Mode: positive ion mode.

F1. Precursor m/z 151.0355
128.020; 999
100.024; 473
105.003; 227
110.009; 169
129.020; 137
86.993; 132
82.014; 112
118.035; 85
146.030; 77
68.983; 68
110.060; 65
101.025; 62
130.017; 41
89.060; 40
Probably not a sample metabolite as such: magnesium adduct ion, MgC5H7N2O2+. RT = 2.6 min

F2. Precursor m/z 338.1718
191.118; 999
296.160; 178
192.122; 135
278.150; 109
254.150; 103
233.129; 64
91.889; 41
Ion formula probably C16H24N3O5+. This scan alone may not settle the call. RT = 2.6 min.
Fragment ions: m/z 191.118 C11H15N2O+; m/z 233.129 C13H17N2O2+; m/z 254.150 C12H20N3O3+; m/z 278.150 C14H20N3O3+; m/z 296.160 C14H22N3O4+

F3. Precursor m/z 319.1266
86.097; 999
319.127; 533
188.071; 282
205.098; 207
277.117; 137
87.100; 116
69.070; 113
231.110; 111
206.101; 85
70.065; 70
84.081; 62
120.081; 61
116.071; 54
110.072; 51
Ion formula probably C14H20N2NaO5+. RT = 2.6 min.
Fragment ions: m/z 69.070 C5H9+; m/z 70.065 C4H8N+; m/z 84.081 C5H10N+; m/z 86.097 C5H12N+; m/z 116.071 C5H10NO2+; m/z 120.081 C8H10N+; m/z 188.071 C11H10NO2+; m/z 205.098 C11H13N2O2+; m/z 231.110 C11H16N2NaO2+; m/z 277.117 C12H18N2NaO4+; m/z 319.127 C14H20N2NaO5+ precursor

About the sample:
Sample origin: Mus musculus
MS platform: Q Exactive
Study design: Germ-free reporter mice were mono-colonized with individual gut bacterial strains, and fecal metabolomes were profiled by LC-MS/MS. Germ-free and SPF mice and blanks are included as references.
Material: feces
Title: Mono-Colonized GF Reporter Mice
Keywords: Germ-free, Mouse
MassIVE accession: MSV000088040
